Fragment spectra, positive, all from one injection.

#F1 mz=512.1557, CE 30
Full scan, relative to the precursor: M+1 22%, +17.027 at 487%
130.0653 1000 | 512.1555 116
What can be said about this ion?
By mass alone: 130.0653 C9H8N+. Tentative formulas, best first: C18H30N3O12S+, score 0.30. It comes off at 77 s.

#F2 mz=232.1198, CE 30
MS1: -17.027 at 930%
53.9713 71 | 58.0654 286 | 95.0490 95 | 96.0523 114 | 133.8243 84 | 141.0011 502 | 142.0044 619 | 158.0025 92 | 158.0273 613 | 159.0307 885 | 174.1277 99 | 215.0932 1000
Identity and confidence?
Neutral losses: NH3 to 215.0932. By mass alone: 174.1277 C12H16N+, 95.0490 C6H7O+, 58.0654 C3H8N+. It comes off at 108 s.

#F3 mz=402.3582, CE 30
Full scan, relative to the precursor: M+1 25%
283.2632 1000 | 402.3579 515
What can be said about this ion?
Best ion formula, uncertain: C23H48NO4+. It comes off at 129 s.
Annotated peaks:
- 283.2632 C18H35O2+
- 402.3579 C23H48NO4+ precursor

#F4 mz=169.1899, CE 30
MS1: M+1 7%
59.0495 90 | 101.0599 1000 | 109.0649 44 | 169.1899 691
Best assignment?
No confident match or formula. It comes off at 146 s.

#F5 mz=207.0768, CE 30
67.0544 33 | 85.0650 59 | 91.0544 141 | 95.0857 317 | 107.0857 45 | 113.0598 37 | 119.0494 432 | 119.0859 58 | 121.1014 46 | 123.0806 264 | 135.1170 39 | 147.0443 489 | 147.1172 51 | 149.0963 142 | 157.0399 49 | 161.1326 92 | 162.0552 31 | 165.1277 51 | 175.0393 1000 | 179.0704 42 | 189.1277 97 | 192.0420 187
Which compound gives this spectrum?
Best ion formula, uncertain: C10H11N2O3+. This spectrum alone may not be enough to confirm it. The spectrum may be mixed. It comes off at 184 s.
Annotated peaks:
- 91.0544 C7H7+
- 95.0857 C7H11+
- 107.0857 C8H11+
- 119.0494 C8H7O+
- 119.0859 C9H11+
- 123.0806 C8H11O+
- 147.0443 C9H7O2+
- 157.0399 C9H5N2O+

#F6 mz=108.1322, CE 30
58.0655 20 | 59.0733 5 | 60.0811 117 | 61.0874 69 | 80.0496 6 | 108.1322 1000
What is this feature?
No confident match or formula. It comes off at 188 s.

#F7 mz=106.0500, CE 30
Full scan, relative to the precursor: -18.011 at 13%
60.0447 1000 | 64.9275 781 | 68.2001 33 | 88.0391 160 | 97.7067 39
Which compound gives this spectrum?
Likely formula C3H7NO3 ([M+H]+, ion C3H8NO3+). It comes off at 217 s.
Annotated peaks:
- 60.0447 C2H6NO+
- 88.0391 C3H6NO2+
Structure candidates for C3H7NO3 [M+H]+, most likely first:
- 0.41 SERINE, NC(CO)C(=O)O
- 0.59 something else

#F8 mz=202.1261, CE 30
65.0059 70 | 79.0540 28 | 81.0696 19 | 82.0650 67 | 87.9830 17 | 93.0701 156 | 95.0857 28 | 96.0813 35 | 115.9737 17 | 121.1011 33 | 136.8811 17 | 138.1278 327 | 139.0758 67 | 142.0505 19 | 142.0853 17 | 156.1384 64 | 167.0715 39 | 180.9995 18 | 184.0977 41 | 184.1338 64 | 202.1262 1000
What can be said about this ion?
[M+H]+ of C10H19NOS; probably 9-methanesulfinylnonanenitrile, C[S+]([O-])CCCCCCCCC#N or a near isomer. Likely class: Sulfoxides. It comes off at 239 s.
Annotated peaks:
- 65.0059 CH5OS+
- 79.0540 C6H7+
- 81.0696 C6H9+
- 82.0650 C5H8N+
- 93.0701 C7H9+
- 95.0857 C7H11+
- 96.0813 C6H10N+
- 121.1011 C9H13+
- 138.1278 C9H16N+
- 156.1384 C9H18NO+
- 202.1262 C10H20NOS+ precursor
Structure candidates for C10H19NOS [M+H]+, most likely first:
- 0.45 9-methanesulfinylnonanenitrile, C[S+]([O-])CCCCCCCCC#N
- 0.55 something else

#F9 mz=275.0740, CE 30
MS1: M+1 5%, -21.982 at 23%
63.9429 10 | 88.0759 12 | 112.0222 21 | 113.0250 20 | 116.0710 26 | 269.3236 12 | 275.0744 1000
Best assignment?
Ion formula C9H16NaO8+; adduct and structure open. This ion alone may not settle the call. It comes off at 253 s.

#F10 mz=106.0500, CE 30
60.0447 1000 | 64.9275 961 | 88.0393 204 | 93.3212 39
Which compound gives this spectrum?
Likely formula C3H7NO3 ([M+H]+, ion C3H8NO3+). It comes off at 269 s.
Annotated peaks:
- 60.0447 C2H6NO+
- 88.0393 C3H6NO2+
Structure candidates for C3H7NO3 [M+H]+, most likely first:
- 0.40 SERINE, NC(CO)C(=O)O
- 0.60 something else

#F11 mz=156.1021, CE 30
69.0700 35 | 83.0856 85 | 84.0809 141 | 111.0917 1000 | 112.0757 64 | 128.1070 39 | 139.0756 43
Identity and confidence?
Ion formula C8H14NO2+; adduct and structure open. Some main peaks are unassigned, so the spectrum may be mixed. The spectrum may be mixed. It comes off at 270 s.

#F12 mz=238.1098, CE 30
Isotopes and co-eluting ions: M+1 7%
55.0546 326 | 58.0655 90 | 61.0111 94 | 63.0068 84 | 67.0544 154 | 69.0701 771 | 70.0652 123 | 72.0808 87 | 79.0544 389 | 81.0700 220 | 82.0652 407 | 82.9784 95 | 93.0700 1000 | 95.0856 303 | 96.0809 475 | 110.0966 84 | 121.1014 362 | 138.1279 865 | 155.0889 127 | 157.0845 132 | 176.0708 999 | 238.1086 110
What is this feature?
By mass alone: 121.1014 C9H13+, 110.0966 C7H12N+, 96.0809 C6H10N+, 95.0856 C7H11+, 93.0700 C7H9+, 82.0652 C5H8N+, 81.0700 C6H9+, 79.0544 C6H7+, 72.0808 C4H10N+, 70.0652 C4H8N+, 69.0701 C5H9+, 67.0544 C5H7+, 58.0655 C3H8N+, 55.0546 C4H7+. It comes off at 288 s.

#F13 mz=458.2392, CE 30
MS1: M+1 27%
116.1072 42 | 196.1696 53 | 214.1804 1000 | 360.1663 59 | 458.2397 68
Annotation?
Ion formula C22H36NO9+; adduct and structure open. This scan alone may not settle the call. It comes off at 318 s.
Annotated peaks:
- 116.1072 C6H14NO+
- 196.1696 C12H22NO+
- 214.1804 C12H24NO2+
- 360.1663 C16H26NO8+
- 458.2397 C22H36NO9+ precursor

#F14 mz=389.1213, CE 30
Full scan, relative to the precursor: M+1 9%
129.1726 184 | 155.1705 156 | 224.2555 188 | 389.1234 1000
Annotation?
Ion formula C15H26KO9+; adduct and structure open. This ion alone may not settle the call. It comes off at 338 s.

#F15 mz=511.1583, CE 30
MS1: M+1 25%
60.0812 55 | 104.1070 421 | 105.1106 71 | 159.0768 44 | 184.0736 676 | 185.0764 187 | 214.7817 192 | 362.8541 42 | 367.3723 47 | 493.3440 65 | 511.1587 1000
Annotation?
By mass alone: 159.0768 C6H11N2O3+, 104.1070 C5H14NO+, 60.0812 C3H10N+. It comes off at 342 s.

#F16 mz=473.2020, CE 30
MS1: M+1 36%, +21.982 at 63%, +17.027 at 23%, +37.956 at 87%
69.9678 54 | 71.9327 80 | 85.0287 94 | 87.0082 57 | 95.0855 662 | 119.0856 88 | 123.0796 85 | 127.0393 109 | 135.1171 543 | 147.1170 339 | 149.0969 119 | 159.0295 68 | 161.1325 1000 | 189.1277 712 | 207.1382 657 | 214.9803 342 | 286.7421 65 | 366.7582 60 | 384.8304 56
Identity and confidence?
Likely formula C22H32O11 ([M+H]+, ion C22H33O11+). It comes off at 380 s.
Annotated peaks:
- 85.0287 C4H5O2+
- 87.0082 C3H3O3+
- 95.0855 C7H11+
- 119.0856 C9H11+
- 123.0796 C8H11O+
- 127.0393 C6H7O3+
- 135.1171 C10H15+
- 147.1170 C11H15+
- 149.0969 C10H13O+
- 159.0295 C6H7O5+
- 161.1325 C12H17+
- 189.1277 C13H17O+
- 207.1382 C13H19O2+

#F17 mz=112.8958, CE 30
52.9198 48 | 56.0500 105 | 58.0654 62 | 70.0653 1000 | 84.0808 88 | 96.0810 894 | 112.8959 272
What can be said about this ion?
Not annotated. The spectrum may be mixed. It comes off at 425 s.

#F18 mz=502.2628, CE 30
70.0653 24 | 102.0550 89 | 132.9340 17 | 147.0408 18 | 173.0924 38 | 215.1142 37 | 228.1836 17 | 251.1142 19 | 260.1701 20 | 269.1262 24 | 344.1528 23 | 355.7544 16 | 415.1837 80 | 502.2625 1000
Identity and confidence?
Likely formula C20H35N7O8 ([M+H]+, ion C20H36N7O8+). This scan alone may not settle the call. It comes off at 494 s.
Annotated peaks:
- 70.0653 C4H8N+
- 102.0550 C4H8NO2+
- 173.0924 C7H13N2O3+
- 215.1142 C8H15N4O3+
- 251.1142 C11H15N4O3+
- 269.1262 C13H19NO5+•
- 344.1528 C8H22N7O8+
- 415.1837 C17H27N4O8+
- 502.2625 C20H36N7O8+ precursor

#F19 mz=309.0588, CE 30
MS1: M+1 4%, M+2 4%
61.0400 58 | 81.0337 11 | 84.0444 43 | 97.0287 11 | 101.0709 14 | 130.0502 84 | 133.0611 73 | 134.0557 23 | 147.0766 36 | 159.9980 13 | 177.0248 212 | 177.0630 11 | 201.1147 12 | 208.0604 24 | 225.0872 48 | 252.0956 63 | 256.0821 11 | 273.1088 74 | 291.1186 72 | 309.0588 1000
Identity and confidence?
By mass alone: 147.0766 C5H11N2O3+, 130.0502 C5H8NO3+, 101.0709 C4H9N2O+, 97.0287 C5H5O2+, 84.0444 C4H6NO+, 81.0337 C5H5O+. It comes off at 515 s.

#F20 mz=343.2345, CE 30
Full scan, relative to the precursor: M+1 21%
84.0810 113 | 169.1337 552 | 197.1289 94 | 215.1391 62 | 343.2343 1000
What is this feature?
Likely formula C16H30N4O4 ([M+H]+, ion C16H31N4O4+). It comes off at 546 s.
Annotated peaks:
- 84.0810 C5H10N+
- 169.1337 C9H17N2O+
- 197.1289 C10H17N2O2+
- 215.1391 C10H19N2O3+
- 343.2343 C16H31N4O4+ precursor

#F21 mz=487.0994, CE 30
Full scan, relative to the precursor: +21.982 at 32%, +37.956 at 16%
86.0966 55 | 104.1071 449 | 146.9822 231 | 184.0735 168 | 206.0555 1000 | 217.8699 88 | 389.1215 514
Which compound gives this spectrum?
Neutral losses: H3PO4 to 389.1215. By mass alone: 104.1071 C5H14NO+, 86.0966 C5H12N+. It comes off at 558 s.

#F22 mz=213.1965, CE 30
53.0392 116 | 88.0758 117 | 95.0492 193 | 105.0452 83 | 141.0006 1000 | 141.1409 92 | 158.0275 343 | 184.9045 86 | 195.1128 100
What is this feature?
By mass alone: 88.0758 C4H10NO+. It comes off at 562 s.

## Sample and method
Organism: Arabidopsis thaliana
Mass spectrometer: Thermo Q Exactive HF hybrid Orbitrap
Sample: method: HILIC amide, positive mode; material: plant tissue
Data set: Arabidopsis Nit1 knockout metabolomics
Accession: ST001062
